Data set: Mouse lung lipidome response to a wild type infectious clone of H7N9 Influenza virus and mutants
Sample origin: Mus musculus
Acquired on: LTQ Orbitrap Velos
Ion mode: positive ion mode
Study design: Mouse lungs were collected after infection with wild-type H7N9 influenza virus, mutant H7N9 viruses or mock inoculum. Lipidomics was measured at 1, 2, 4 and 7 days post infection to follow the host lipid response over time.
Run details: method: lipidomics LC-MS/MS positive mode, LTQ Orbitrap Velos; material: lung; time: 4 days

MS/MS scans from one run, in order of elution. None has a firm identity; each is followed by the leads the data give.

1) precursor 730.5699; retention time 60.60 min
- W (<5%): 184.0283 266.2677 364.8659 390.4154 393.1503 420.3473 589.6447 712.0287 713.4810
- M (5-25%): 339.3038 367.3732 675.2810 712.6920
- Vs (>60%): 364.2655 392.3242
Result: The ion is C41H81NO7P+. A better scan would help confirm this. Much of the strong signal is not assigned to this ion.

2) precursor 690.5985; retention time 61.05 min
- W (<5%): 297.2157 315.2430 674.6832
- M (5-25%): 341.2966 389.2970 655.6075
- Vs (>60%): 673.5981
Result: The ion is C43H80NO5+. Likely class: Glycerolipids. A better scan would help confirm this.
Assigned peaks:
  m/z 673.5981 C43H79NO4+•

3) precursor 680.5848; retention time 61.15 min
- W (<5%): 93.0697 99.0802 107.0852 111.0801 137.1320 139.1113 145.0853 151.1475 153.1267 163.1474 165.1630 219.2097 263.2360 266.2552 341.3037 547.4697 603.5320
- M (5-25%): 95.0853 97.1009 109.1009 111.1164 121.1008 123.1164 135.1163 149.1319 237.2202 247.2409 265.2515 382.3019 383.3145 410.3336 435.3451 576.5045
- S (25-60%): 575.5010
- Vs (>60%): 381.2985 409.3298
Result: Low-mass fragments fit 149.1319 C11H17+, 135.1163 C10H15+, 123.1164 C9H15+, 121.1008 C9H13+, 111.1164 C8H15+, 109.1009 C8H13+, 97.1009 C7H13+, 95.0853 C7H11+. Formula: undetermined. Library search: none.

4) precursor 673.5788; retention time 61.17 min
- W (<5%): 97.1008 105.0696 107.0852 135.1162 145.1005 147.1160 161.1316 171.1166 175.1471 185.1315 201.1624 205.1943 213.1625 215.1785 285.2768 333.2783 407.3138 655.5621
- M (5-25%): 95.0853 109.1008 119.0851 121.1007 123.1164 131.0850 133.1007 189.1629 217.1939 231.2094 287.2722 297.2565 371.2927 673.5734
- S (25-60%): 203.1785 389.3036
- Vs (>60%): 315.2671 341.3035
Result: Low-mass fragments fit 133.1007 C10H13+, 131.0850 C10H11+, 123.1164 C9H15+, 121.1007 C9H13+, 119.0851 C9H11+, 109.1008 C8H13+, 95.0853 C7H11+. Formula: undetermined. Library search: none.

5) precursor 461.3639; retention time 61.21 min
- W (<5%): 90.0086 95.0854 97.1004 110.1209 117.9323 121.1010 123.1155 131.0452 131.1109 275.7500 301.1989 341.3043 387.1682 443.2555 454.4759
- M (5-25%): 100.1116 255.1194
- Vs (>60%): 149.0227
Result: Low-mass fragments fit 100.1116 C6H14N+. Ranked ion formulas (unconfirmed): C26H53O4S+ 0.19. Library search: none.

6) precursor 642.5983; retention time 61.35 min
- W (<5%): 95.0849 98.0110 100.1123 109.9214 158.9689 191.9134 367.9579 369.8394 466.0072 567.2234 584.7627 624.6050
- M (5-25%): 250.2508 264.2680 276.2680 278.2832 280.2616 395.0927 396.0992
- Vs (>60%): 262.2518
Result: Ion formula probably C39H80NO5+. A better scan would help confirm this.
Assigned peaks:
  m/z 280.2616 C18H34NO+
  m/z 278.2832 C19H36N+
  m/z 276.2680 C19H34N+
  m/z 264.2680 C18H34N+
  m/z 262.2518 C18H32N+
  m/z 95.0849 C7H11+

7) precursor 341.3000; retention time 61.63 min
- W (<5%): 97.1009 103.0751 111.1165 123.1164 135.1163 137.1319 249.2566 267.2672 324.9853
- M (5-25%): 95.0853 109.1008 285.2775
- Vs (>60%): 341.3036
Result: Low-mass fragments fit 137.1319 C10H17+, 135.1163 C10H15+, 123.1164 C9H15+, 111.1165 C8H15+, 109.1008 C8H13+, 103.0751 C5H11O2+, 97.1009 C7H13+, 95.0853 C7H11+. Formula: undetermined. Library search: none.

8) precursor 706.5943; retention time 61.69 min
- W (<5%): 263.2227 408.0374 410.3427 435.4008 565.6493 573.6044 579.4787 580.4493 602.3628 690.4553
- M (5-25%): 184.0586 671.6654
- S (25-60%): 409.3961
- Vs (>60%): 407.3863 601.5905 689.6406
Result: Ion formula probably C43H80NO6+.
Assigned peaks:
  m/z 601.5905 C41H77O2+
  m/z 407.3863 C27H51O2+
